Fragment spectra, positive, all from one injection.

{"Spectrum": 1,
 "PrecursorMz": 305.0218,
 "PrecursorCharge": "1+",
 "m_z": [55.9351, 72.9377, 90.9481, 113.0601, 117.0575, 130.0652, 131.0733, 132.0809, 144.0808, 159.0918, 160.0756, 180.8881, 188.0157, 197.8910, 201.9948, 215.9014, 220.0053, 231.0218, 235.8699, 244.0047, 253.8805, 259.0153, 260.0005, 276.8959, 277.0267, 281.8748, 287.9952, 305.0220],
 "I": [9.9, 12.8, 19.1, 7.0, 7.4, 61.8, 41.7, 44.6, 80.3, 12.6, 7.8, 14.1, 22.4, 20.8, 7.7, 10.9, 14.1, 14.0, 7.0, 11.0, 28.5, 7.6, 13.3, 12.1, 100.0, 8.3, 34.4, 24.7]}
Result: Likely iron adduct ion: FeC12H13N2O4+. (p = 0.62). Eluted at 1.3 min.

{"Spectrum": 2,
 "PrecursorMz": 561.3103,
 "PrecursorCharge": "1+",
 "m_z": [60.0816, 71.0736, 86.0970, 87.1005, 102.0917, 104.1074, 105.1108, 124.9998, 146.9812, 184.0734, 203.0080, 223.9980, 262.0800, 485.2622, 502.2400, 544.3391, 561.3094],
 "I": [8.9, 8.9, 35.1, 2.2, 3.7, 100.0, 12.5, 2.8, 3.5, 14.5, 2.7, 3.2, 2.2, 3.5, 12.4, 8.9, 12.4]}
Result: Precursor loses C3H9N to 502.2400. By mass alone: 104.1074 C5H14NO+, 86.0970 C5H12N+, 60.0816 C3H10N+. Commonly read as 104.1074 (choline), though other structures fit. No formula scored well. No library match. Eluted at 6.7 min.

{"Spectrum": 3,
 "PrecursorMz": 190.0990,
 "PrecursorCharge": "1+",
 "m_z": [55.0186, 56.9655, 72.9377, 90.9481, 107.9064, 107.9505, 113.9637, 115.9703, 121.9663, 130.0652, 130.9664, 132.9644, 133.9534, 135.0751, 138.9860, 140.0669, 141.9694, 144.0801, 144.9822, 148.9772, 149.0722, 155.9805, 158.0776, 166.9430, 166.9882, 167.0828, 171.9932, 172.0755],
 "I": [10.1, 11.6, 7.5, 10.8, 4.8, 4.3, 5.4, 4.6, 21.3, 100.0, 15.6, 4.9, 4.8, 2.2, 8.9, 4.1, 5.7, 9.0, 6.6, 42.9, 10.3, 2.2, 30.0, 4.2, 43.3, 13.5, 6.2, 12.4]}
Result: By mass alone: 130.0652 C9H8N+, 55.0186 C3H3O+. Commonly read as 130.0652 (indole methylene), though other structures fit. No formula scored well. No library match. Eluted at 4.4 min.

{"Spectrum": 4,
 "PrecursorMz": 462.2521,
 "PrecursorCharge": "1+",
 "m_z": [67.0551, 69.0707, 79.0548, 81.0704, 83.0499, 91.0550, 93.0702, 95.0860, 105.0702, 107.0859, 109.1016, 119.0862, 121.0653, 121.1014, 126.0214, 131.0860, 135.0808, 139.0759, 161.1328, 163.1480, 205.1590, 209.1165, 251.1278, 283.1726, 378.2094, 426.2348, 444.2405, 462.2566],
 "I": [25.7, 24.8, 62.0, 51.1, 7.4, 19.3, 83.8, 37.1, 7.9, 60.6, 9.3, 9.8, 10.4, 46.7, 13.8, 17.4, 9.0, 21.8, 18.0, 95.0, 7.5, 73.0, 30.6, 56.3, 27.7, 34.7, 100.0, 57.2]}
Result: By mass alone: 163.1480 C12H19+, 161.1328 C12H17+, 135.0808 C9H11O+, 131.0860 C10H11+, 121.1014 C9H13+, 121.0653 C8H9O+, 119.0862 C9H11+, 109.1016 C8H13+, 107.0859 C8H11+, 105.0702 C8H9+, 95.0860 C7H11+, 93.0702 C7H9+, 91.0550 C7H7+, 83.0499 C5H7O+, 81.0704 C6H9+, 79.0548 C6H7+, 69.0707 C5H9+, 67.0551 C5H7+. Commonly read as 91.0550 (benzyl or tropylium), though other structures fit. No formula scored well. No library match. Eluted at 5.0 min.

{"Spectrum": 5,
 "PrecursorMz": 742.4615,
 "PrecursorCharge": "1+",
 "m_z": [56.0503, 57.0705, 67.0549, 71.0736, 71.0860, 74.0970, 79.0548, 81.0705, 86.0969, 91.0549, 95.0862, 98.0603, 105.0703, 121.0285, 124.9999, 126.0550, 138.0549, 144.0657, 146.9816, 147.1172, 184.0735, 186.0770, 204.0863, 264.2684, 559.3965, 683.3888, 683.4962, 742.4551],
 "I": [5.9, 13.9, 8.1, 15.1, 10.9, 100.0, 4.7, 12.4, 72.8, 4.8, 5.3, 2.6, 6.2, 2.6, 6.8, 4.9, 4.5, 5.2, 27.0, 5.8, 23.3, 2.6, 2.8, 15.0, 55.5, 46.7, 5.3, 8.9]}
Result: Precursor loses C3H9N to 683.3888. By mass alone: 147.1172 C11H15+, 144.0657 C6H10NO3+, 105.0703 C8H9+, 95.0862 C7H11+, 86.0969 C5H12N+, 81.0705 C6H9+, 74.0970 C4H12N+, 71.0860 C5H11+, 67.0549 C5H7+, 57.0705 C4H9+, 56.0503 C3H6N+. No formula scored well. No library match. Eluted at 8.4 min.

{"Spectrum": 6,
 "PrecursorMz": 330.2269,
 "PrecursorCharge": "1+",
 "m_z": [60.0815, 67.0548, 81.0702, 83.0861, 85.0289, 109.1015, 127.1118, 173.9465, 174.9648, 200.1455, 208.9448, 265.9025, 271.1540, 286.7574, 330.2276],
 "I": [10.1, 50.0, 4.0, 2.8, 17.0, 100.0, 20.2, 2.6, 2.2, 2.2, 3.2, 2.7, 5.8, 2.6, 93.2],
 "ion": ["C3H10N+", "C5H7+", "C6H9+", "", "C4H5O2+", "C8H13+", "C8H15O+", "", "", "", "", "", "C14H23O5+ (loss of C3H9N)", "", "precursor"]}
Result: Likely formula C17H31NO5 ([M+H]+, ion C17H32NO5+). (p = 0.89). Eluted at 4.0 min.

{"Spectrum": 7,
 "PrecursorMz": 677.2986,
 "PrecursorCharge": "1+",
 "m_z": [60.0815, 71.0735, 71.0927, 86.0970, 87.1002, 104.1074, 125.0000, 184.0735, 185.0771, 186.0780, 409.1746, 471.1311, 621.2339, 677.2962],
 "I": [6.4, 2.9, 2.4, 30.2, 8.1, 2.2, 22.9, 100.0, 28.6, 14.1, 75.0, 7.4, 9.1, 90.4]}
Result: By mass alone: 86.0970 C5H12N+, 60.0815 C3H10N+. No formula scored well. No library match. Eluted at 9.0 min.

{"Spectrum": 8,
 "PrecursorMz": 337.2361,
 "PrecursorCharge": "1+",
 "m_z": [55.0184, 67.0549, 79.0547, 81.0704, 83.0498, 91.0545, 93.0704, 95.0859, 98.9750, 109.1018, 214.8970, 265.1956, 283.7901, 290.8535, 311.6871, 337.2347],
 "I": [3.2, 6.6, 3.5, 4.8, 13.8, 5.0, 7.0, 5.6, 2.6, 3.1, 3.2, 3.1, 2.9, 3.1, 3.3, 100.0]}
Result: By mass alone: 109.1018 C8H13+, 95.0859 C7H11+, 93.0704 C7H9+, 91.0545 C7H7+, 83.0498 C5H7O+, 81.0704 C6H9+, 79.0547 C6H7+, 67.0549 C5H7+, 55.0184 C3H3O+. Commonly read as 91.0545 (benzyl or tropylium), though other structures fit. Candidate ion formulas, none certain: C20H33O4+, score 0.34. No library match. Eluted at 5.9 min.

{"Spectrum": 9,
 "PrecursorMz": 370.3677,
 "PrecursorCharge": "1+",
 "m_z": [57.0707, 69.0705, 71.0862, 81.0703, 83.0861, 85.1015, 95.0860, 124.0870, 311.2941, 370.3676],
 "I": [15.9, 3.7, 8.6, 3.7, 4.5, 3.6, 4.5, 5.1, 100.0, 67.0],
 "ion": ["C4H9+", "", "C5H11+", "", "C6H11+", "", "C7H11+", "", "C20H39O2+ (loss of C3H9N)", "precursor"]}
Result: Likely Choline stearate, CCCCCCCCCCCCCCCCCC(=O)OCC[N+](C)(C)C or a close isomer (C23H48NO2, [M]+). Likely class: Organonitrogen compounds. (p = 0.77). Eluted at 7.4 min.
Chance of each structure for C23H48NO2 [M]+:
Choline stearate, CCCCCCCCCCCCCCCCCC(=O)OCC[N+](C)(C)C, p=0.77
other, p=0.23

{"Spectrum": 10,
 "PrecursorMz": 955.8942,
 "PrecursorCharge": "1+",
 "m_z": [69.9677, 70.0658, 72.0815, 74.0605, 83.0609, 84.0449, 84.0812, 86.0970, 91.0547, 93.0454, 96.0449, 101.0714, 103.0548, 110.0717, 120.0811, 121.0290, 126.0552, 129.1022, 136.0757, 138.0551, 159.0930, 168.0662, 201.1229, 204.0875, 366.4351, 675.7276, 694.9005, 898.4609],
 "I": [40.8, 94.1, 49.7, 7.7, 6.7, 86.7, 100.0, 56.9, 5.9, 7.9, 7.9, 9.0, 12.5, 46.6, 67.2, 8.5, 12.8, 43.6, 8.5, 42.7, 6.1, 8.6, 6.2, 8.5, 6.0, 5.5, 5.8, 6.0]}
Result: By mass alone: 168.0662 C8H10NO3+, 120.0811 C8H10N+, 110.0717 C5H8N3+, 103.0548 C8H7+, 101.0714 C4H9N2O+, 96.0449 C5H6NO+, 93.0454 C5H5N2+, 91.0547 C7H7+, 86.0970 C5H12N+, 84.0812 C5H10N+, 84.0449 C4H6NO+, 83.0609 C4H7N2+, 74.0605 C3H8NO+, 72.0815 C4H10N+, 70.0658 C4H8N+. Commonly read as 120.0811 (phenylalanine immonium), 110.0717 (histidine immonium), 86.0970 (leucine or isoleucine immonium), though other structures fit. No formula scored well. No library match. Eluted at 5.5 min.

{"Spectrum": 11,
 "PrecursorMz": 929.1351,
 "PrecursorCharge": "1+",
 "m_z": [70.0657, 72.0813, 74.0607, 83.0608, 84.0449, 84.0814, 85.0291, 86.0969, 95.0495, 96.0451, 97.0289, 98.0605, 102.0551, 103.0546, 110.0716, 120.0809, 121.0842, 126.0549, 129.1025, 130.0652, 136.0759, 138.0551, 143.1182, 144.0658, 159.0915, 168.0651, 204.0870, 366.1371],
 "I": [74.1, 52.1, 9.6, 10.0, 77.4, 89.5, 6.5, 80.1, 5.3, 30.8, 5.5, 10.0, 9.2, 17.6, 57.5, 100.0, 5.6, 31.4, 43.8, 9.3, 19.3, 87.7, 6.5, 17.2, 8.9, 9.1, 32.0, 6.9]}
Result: By mass alone: 159.0915 C10H11N2+, 144.0658 C6H10NO3+, 130.0652 C9H8N+, 129.1025 C6H13N2O+, 120.0809 C8H10N+, 110.0716 C5H8N3+, 103.0546 C8H7+, 102.0551 C4H8NO2+, 98.0605 C5H8NO+, 97.0289 C5H5O2+, 96.0451 C5H6NO+, 95.0495 C6H7O+, 86.0969 C5H12N+, 85.0291 C4H5O2+, 84.0814 C5H10N+, 84.0449 C4H6NO+, 83.0608 C4H7N2+, 74.0607 C3H8NO+, 72.0813 C4H10N+, 70.0657 C4H8N+. Commonly read as 120.0809 (phenylalanine immonium), 110.0716 (histidine immonium), 86.0969 (leucine or isoleucine immonium), though other structures fit. No formula scored well. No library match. Eluted at 5.1 min.

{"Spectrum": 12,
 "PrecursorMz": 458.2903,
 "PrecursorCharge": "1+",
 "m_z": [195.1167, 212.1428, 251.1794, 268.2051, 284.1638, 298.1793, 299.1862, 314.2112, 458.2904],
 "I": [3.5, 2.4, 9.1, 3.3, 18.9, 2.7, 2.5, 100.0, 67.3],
 "ion": ["", "", "C19H23+", "", "C15H24O5+•", "", "", "C20H28NO2+ (loss of C7H12O3)", "precursor"]}
Result: Tentative composition C27H40NO5+. (p = 0.50). Eluted at 5.1 min.

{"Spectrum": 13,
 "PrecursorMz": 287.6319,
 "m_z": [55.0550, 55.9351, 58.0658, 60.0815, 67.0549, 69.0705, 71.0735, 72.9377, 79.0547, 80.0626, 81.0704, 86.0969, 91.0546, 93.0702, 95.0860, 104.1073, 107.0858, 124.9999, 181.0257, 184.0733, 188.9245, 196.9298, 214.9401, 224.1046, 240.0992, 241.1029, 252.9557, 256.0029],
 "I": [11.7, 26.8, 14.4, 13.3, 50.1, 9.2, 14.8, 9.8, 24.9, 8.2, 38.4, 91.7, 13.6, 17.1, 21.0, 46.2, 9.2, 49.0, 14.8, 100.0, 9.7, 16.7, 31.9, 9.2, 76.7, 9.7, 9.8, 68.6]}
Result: By mass alone: 86.0969 C5H12N+, 81.0704 C6H9+, 79.0547 C6H7+, 69.0705 C5H9+, 67.0549 C5H7+, 60.0815 C3H10N+, 58.0658 C3H8N+, 55.0550 C4H7+. No formula scored well. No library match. Eluted at 6.4 min.

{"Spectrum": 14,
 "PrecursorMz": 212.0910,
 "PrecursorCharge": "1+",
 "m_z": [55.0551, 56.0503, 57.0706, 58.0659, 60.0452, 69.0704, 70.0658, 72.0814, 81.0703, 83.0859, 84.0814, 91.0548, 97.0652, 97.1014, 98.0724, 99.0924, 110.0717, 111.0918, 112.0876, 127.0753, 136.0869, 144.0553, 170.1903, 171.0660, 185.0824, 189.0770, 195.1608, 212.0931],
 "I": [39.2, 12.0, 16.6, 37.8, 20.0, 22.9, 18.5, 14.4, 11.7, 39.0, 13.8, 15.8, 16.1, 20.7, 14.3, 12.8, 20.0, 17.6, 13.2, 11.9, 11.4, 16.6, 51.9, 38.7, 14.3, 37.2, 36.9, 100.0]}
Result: By mass alone: 144.0553 C8H6N3+, 136.0869 C7H10N3+, 110.0717 C5H8N3+, 97.1014 C7H13+, 97.0652 C6H9O+, 91.0548 C7H7+, 84.0814 C5H10N+, 83.0859 C6H11+, 81.0703 C6H9+, 72.0814 C4H10N+, 70.0658 C4H8N+, 69.0704 C5H9+, 60.0452 C2H6NO+, 58.0659 C3H8N+, 57.0706 C4H9+, 56.0503 C3H6N+, 55.0551 C4H7+. Commonly read as 110.0717 (histidine immonium), 91.0548 (benzyl or tropylium), 84.0814 (lysine or pipecolate immonium), though other structures fit. No formula scored well. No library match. Eluted at 10.4 min.

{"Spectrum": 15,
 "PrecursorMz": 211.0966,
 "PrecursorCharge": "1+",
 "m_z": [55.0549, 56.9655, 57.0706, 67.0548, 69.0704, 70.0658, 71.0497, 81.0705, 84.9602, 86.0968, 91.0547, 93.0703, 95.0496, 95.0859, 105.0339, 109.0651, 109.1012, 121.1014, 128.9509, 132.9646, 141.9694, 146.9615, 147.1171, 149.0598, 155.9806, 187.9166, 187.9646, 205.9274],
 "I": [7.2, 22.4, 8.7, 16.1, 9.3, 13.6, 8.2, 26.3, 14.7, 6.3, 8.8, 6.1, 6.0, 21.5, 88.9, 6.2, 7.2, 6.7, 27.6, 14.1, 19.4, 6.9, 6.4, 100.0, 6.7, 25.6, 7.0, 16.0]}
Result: By mass alone: 121.1014 C9H13+, 109.1012 C8H13+, 109.0651 C7H9O+, 95.0859 C7H11+, 95.0496 C6H7O+, 93.0703 C7H9+, 91.0547 C7H7+, 81.0705 C6H9+, 71.0497 C4H7O+, 70.0658 C4H8N+, 69.0704 C5H9+, 67.0548 C5H7+, 57.0706 C4H9+, 55.0549 C4H7+. No formula scored well. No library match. Eluted at 4.0 min.

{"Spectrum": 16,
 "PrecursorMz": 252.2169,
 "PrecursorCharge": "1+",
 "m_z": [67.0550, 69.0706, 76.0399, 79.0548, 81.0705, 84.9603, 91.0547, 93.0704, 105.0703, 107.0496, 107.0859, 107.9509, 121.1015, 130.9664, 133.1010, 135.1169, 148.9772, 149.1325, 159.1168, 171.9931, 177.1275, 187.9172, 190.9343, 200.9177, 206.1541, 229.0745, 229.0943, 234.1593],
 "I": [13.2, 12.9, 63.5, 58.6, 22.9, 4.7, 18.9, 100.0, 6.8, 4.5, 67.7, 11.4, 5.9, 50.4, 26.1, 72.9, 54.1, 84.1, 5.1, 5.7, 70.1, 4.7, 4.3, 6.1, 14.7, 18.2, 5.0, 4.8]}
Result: No formula scored well. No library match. Eluted at 3.8 min.

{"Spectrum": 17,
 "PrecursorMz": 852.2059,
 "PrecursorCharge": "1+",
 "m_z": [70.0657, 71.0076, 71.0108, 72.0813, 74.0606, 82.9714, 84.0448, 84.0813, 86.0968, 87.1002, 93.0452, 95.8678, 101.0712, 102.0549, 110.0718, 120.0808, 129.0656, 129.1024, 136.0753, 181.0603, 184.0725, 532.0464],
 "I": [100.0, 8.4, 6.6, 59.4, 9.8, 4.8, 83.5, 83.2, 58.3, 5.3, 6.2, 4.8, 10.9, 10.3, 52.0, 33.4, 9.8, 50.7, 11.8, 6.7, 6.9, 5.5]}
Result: By mass alone: 129.0656 C5H9N2O2+, 120.0808 C8H10N+, 102.0549 C4H8NO2+, 101.0712 C4H9N2O+, 93.0452 C5H5N2+, 86.0968 C5H12N+, 84.0813 C5H10N+, 84.0448 C4H6NO+, 74.0606 C3H8NO+, 72.0813 C4H10N+, 70.0657 C4H8N+. Commonly read as 120.0808 (phenylalanine immonium), 84.0813 (lysine or pipecolate immonium), 84.0448 (glutamate or glutamine fragment), though other structures fit. No formula scored well. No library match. Eluted at 5.3 min.

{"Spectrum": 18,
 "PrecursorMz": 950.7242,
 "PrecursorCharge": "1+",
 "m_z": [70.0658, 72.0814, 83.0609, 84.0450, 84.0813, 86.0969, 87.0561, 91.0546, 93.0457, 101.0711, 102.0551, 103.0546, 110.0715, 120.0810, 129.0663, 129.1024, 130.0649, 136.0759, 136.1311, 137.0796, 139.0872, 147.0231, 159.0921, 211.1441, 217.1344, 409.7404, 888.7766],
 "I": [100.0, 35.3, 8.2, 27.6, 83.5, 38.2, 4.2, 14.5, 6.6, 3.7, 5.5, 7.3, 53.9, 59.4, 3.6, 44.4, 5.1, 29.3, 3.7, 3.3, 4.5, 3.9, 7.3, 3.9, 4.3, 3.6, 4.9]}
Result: By mass alone: 159.0921 C10H11N2+, 130.0649 C9H8N+, 120.0810 C8H10N+, 110.0715 C5H8N3+, 103.0546 C8H7+, 102.0551 C4H8NO2+, 91.0546 C7H7+, 86.0969 C5H12N+, 84.0813 C5H10N+, 84.0450 C4H6NO+, 83.0609 C4H7N2+, 72.0814 C4H10N+, 70.0658 C4H8N+. Commonly read as 120.0810 (phenylalanine immonium), 110.0715 (histidine immonium), 86.0969 (leucine or isoleucine immonium), though other structures fit. No formula scored well. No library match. Eluted at 4.5 min.

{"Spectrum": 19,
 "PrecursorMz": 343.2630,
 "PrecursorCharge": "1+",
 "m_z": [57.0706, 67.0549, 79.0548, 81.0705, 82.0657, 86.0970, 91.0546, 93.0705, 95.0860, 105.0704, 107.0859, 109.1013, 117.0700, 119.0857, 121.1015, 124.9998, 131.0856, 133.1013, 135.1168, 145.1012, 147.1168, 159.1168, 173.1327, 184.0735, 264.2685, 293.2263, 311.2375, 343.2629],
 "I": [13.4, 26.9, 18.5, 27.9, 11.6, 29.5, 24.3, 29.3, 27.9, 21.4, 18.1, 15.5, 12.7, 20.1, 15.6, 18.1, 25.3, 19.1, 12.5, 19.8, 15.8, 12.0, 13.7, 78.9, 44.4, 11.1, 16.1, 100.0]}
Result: Precursor loses CH4O to 311.2375. By mass alone: 173.1327 C13H17+, 159.1168 C12H15+, 147.1168 C11H15+, 145.1012 C11H13+, 135.1168 C10H15+, 133.1013 C10H13+, 131.0856 C10H11+, 121.1015 C9H13+, 119.0857 C9H11+, 117.0700 C9H9+, 109.1013 C8H13+, 107.0859 C8H11+, 105.0704 C8H9+, 95.0860 C7H11+, 93.0705 C7H9+, 91.0546 C7H7+, 86.0970 C5H12N+, 82.0657 C5H8N+, 81.0705 C6H9+, 79.0548 C6H7+, 67.0549 C5H7+, 57.0706 C4H9+. Commonly read as 91.0546 (benzyl or tropylium), though other structures fit. No formula scored well. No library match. Eluted at 8.9 min.

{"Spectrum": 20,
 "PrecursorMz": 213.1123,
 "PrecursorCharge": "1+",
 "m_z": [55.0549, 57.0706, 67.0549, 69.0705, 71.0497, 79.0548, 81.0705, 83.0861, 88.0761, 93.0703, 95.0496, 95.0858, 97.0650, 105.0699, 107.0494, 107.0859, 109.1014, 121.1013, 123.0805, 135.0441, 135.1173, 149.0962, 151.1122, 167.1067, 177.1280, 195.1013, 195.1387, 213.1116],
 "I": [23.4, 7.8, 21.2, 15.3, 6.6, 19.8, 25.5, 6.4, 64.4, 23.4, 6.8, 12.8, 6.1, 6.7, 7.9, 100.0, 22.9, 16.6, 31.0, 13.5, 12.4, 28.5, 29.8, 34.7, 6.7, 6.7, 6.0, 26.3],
 "ion": ["C4H7+ (loss of C7H10O4)", "C4H9+ (loss of C7H8O4)", "C5H7+ (loss of C6H10O4)", "C5H9+ (loss of C6H8O4)", "C4H7O+ (loss of C7H10O3)", "C6H7+ (loss of C5H10O4)", "C6H9+ (loss of C5H8O4)", "C6H11+ (loss of C5H6O4)", "", "C7H9+ (loss of C4H8O4)", "C6H7O+ (loss of C5H10O3)", "C7H11+ (loss of C4H6O4)", "C6H9O+ (loss of C5H8O3)", "C8H9+ (loss of C3H8O4)", "C7H7O+ (loss of C4H10O3)", "C8H11+ (loss of C3H6O4)", "C8H13+ (loss of C3H4O4)", "C9H13+ (loss of C2H4O4)", "C8H11O+ (loss of C3H6O3)", "C8H7O2+ (loss of C3H10O2)", "C10H15+ (loss of CH2O4)", "C10H13O+ (loss of CH2O2 + H2O)", "C10H15O+ (loss of CH2O3)", "C10H15O2+ (loss of CH2O2)", "", "C11H15O3+ (loss of H2O)", "", "precursor"]}
Result: Likely formula C11H16O4 ([M+H]+, ion C11H17O4+). (p = 0.89). Eluted at 4.4 min.

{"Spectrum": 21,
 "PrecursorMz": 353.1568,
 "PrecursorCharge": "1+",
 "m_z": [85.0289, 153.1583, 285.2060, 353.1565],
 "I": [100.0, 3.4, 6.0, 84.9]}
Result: By mass alone: 85.0289 C4H5O2+. Candidate ion formulas, none certain: C16H26NaO7+, score 0.34. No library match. Eluted at 5.5 min.

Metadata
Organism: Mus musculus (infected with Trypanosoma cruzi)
Instrument: Q Exactive
Sample: treatment: untreated; health: acute Chagas disease; latitude and longitude as deposited: 35.19 N, 97.44 W; method: polar C18, positive mode, Q Exactive; extract: methanol (100%); material: blood plasma
Data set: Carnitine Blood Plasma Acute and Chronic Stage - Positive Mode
